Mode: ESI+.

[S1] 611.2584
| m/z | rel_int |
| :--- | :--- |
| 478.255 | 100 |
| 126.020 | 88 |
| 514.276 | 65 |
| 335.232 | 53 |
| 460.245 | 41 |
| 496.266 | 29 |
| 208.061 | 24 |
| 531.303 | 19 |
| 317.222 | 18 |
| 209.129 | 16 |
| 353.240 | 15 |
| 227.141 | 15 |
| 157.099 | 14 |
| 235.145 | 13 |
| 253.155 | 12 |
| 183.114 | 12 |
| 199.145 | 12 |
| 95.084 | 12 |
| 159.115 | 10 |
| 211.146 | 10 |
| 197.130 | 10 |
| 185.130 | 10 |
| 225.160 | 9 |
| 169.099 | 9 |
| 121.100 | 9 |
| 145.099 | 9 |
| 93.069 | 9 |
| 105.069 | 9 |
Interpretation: Neutral losses: SO3 to 531.303. No confident formula. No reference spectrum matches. Observed at 373 s.

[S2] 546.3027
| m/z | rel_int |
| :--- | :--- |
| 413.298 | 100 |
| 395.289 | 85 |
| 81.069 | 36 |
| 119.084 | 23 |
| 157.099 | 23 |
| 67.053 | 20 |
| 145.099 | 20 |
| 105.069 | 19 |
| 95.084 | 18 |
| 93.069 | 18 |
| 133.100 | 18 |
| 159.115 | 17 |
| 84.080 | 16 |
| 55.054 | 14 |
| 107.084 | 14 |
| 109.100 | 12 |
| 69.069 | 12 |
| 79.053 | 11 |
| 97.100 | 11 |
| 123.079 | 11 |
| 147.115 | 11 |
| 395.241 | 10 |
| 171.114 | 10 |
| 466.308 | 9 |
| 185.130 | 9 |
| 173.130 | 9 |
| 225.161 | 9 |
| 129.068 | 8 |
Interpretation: Fragments with one fitting formula: 69.069 C5H9+, 55.054 C4H7+. No confident formula. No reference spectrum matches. Observed at 374 s.

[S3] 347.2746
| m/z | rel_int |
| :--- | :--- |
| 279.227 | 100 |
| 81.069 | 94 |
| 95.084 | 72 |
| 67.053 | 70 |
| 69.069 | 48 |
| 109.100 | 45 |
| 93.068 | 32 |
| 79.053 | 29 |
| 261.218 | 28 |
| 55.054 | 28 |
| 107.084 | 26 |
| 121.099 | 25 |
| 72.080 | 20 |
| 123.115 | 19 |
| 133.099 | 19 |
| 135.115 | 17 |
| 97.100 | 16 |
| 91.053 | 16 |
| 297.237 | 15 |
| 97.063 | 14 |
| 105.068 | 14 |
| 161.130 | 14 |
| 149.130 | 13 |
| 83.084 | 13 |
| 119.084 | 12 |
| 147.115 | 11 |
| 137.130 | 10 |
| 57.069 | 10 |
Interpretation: Fragments with one fitting formula: 57.069 C4H9+, 55.054 C4H7+. No confident formula. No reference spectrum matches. Observed at 375 s.

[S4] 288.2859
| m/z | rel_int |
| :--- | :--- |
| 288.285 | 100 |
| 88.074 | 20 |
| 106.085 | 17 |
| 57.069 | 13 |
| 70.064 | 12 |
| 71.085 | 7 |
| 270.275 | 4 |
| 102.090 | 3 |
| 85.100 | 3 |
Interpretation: Neutral losses: H2O to 270.275. Fragments with one fitting formula: 57.069 C4H9+. No confident formula. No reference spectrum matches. Observed at 374 s.

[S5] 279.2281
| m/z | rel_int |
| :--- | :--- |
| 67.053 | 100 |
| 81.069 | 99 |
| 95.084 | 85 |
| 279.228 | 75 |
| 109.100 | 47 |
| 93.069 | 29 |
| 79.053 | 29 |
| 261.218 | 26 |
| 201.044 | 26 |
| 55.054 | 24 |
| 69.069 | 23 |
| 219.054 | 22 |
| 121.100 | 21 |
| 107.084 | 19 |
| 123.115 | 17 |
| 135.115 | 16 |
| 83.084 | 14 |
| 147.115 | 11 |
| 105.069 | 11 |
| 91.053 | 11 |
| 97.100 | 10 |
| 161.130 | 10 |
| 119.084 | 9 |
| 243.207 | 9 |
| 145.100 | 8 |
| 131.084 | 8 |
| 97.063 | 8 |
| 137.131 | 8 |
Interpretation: Neutral losses: H2O to 261.218. Fragments with one fitting formula: 55.054 C4H7+. No confident formula. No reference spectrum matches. Observed at 380 s.

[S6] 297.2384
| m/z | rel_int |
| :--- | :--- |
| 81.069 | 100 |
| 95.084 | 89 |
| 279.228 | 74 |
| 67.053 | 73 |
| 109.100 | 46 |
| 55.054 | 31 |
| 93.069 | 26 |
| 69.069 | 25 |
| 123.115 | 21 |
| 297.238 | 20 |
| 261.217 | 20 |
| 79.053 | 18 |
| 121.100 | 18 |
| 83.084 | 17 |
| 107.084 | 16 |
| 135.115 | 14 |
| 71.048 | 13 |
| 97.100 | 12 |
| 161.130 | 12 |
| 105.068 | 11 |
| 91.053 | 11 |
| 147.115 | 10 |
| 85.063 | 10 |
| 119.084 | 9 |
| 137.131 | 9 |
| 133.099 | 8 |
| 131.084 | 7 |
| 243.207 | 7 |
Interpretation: Neutral losses: H2O to 279.228, 2 H2O to 261.217. Fragments with one fitting formula: 55.054 C4H7+. No confident formula. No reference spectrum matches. Observed at 380 s.

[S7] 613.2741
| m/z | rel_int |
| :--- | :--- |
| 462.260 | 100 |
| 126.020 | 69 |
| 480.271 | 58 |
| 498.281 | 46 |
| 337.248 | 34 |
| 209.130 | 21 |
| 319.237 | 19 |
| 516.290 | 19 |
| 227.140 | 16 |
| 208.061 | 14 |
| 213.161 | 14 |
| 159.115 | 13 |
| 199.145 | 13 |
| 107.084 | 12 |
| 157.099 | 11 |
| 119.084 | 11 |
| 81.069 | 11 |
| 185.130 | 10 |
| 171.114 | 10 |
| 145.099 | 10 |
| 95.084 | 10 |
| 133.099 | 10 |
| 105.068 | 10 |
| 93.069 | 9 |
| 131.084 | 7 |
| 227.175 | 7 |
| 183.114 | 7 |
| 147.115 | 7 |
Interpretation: Likely formula C26H43NO10S2 ([M+NH4]+, ion C26H47N2O10S2+). The selected precursor is its M+2 isotope peak. Observed at 373 s.

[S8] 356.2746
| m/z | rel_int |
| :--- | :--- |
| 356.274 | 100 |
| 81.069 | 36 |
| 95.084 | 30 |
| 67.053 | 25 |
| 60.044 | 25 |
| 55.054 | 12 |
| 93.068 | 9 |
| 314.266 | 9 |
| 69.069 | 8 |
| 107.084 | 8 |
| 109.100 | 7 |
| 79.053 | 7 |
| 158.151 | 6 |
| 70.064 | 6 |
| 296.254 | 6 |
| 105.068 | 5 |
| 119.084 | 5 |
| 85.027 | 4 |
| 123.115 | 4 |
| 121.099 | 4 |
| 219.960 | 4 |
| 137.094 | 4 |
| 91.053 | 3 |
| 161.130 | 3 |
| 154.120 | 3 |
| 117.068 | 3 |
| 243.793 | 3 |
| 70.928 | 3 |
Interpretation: Fragments with one fitting formula: 67.053 C5H7+, 60.044 C2H6NO+, 55.054 C4H7+. No confident formula. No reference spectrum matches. Observed at 380 s.

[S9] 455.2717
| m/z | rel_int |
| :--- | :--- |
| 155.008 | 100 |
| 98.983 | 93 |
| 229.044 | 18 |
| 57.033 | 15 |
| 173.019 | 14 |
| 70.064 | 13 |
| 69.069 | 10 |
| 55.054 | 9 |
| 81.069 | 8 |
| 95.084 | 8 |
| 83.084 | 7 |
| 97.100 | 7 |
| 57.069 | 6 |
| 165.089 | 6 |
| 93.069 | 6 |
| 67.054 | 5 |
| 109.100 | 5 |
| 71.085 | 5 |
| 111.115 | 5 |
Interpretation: Fragments with one fitting formula: 67.054 C5H7+, 57.069 C4H9+, 57.033 C3H5O+, 55.054 C4H7+. No confident formula. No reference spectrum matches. Observed at 371 s.

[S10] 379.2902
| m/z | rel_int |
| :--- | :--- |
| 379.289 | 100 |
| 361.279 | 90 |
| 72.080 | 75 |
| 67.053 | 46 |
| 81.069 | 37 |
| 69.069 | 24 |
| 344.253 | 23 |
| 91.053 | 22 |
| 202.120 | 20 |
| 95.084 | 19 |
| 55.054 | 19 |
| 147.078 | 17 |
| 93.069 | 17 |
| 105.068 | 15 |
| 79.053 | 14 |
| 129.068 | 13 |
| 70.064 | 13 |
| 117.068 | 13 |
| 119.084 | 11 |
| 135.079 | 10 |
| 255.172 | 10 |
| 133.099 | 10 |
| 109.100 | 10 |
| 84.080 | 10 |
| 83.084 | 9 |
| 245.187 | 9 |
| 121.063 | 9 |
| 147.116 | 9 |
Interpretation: Neutral losses: H2O to 361.279, H2O + NH3 to 344.253. Fragments with one fitting formula: 69.069 C5H9+, 55.054 C4H7+. No confident formula. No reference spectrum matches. Observed at 372 s.

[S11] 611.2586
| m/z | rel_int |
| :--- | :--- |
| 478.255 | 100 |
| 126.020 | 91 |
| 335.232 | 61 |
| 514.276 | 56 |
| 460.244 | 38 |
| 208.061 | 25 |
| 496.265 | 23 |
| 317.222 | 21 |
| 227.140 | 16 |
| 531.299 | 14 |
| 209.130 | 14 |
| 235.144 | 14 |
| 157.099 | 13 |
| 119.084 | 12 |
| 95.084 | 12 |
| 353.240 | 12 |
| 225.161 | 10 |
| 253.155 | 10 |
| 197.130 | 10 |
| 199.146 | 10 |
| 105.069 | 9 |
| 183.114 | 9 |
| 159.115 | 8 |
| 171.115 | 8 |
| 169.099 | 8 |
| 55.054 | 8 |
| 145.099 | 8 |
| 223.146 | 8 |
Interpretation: Neutral losses: SO3 to 531.299. Fragments with one fitting formula: 55.054 C4H7+. No confident formula. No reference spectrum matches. Observed at 370 s.

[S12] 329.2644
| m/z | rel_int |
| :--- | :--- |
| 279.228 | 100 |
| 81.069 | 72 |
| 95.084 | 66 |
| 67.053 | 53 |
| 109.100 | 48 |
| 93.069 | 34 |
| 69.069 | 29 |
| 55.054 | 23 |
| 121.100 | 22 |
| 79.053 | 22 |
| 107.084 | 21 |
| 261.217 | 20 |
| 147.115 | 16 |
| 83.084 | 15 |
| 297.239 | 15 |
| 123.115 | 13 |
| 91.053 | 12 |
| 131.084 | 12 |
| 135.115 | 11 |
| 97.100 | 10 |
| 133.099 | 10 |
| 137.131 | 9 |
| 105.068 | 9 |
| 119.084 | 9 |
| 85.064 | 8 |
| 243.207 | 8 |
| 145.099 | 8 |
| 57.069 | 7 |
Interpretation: Fragments with one fitting formula: 69.069 C5H9+, 67.053 C5H7+, 57.069 C4H9+, 55.054 C4H7+. No confident formula. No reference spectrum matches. Observed at 371 s.

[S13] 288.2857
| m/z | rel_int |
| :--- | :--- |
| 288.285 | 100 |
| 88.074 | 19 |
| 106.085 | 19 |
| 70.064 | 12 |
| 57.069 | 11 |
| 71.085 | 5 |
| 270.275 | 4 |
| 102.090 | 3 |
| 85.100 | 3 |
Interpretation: Neutral losses: H2O to 270.275. Fragments with one fitting formula: 57.069 C4H9+. No confident formula. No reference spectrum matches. Observed at 378 s.

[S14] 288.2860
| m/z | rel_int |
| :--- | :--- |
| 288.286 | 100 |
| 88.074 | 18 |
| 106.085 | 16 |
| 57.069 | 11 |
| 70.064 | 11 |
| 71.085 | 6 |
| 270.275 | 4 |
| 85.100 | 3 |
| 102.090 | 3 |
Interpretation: Neutral losses: H2O to 270.275. Fragments with one fitting formula: 57.069 C4H9+. No confident formula. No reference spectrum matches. Observed at 371 s.

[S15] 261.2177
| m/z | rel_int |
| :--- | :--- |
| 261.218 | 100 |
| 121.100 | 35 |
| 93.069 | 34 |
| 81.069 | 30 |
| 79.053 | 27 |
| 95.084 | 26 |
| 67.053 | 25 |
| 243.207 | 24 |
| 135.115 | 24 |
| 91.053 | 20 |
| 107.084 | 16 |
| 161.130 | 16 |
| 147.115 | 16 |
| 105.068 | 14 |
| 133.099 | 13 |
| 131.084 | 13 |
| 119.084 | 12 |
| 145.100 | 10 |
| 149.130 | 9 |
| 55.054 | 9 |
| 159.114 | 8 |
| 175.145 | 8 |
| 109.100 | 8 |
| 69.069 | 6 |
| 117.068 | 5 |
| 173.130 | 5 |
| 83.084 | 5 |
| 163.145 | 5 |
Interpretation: Best ion formula, uncertain: C13H29N2O3+. The call may need more than this one scan. Observed at 378 s.

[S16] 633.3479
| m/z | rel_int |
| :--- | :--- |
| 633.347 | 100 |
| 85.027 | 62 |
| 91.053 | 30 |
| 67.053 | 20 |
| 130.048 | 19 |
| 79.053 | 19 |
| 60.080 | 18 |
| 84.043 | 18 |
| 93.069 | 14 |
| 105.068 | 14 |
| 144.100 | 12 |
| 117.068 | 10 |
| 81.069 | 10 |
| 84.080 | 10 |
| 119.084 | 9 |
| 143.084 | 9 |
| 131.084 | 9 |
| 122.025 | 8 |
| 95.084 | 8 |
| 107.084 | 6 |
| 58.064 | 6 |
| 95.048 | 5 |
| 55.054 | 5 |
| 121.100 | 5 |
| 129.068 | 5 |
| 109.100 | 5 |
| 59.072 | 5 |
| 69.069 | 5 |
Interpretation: Fragments with one fitting formula: 67.053 C5H7+, 60.080 C3H10N+, 58.064 C3H8N+, 55.054 C4H7+. No confident formula. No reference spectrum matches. Observed at 373 s.

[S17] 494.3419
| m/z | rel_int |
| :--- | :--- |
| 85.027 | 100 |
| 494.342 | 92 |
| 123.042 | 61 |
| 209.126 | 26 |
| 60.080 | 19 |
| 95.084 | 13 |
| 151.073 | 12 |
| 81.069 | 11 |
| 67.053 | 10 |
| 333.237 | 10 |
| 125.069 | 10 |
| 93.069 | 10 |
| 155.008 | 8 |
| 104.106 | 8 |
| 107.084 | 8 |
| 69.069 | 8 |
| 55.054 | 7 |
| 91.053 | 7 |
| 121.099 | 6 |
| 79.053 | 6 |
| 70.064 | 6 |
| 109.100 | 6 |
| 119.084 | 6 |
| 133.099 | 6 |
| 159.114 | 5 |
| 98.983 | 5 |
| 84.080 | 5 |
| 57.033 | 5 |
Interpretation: Fragments with one fitting formula: 60.080 C3H10N+, 57.033 C3H5O+, 55.054 C4H7+. No confident formula. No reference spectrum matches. Observed at 370 s.

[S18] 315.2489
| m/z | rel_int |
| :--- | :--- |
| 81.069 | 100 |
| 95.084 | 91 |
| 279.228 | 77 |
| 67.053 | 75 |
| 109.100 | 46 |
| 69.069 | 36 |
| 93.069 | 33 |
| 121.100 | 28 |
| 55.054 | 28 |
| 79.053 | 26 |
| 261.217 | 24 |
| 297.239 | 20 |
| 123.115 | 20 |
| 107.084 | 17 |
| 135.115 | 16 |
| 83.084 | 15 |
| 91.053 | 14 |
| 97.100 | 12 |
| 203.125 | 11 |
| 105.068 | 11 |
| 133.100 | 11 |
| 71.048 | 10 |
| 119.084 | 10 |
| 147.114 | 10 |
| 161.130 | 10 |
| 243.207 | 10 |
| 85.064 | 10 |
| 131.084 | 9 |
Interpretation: Neutral losses: H2O to 297.239, 2 H2O to 279.228, 3 H2O to 261.217. Fragments with one fitting formula: 55.054 C4H7+. No confident formula. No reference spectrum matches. Observed at 374 s.

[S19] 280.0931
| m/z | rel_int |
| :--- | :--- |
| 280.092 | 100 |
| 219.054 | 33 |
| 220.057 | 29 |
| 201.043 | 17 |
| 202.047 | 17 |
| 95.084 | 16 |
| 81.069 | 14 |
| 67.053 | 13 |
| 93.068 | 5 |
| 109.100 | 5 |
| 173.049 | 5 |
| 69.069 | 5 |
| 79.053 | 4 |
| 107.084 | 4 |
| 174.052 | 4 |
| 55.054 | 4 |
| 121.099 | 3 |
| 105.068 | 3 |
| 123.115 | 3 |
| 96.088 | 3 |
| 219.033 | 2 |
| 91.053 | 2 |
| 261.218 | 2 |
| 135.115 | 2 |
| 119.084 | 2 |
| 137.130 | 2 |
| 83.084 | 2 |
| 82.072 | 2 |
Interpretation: Best ion formula, uncertain: C8H20NNaO6P+. The call may need more than this one scan. Observed at 373 s.

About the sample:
Source: Mus musculus
Instrument: Q Exactive
Method: Q Exactive
Material: feces
Strain: C57BL/6J
Project: Hyperglycemic Gut Antibiotic Resilience
